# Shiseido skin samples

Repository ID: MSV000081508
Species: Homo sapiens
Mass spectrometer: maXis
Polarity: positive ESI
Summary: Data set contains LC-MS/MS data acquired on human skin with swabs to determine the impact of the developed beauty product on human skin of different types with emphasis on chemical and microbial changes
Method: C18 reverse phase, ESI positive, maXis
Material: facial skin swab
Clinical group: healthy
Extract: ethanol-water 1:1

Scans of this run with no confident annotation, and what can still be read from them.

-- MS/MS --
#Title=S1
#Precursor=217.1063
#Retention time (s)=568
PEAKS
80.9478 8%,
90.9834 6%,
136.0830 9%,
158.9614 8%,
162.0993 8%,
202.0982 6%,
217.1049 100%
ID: Reads as inorganic or metal-containing ion. A better scan would help confirm this. Estimated probability 0.74.

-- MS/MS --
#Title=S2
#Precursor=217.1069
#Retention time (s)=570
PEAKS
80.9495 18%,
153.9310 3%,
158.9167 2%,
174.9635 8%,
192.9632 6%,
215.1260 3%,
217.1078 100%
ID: Reads as inorganic or metal-containing ion. A better scan would help confirm this. Estimated probability 0.73.

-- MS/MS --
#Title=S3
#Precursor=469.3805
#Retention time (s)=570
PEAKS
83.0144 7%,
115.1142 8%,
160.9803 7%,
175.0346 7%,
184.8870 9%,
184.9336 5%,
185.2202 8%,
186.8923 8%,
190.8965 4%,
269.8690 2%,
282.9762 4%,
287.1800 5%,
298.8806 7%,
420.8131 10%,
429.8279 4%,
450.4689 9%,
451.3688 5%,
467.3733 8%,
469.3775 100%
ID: Mass differences fit H2O to 451.3688. Fragments with one fitting formula: 83.0144 C4H3O2+. No formula scored well. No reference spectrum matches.
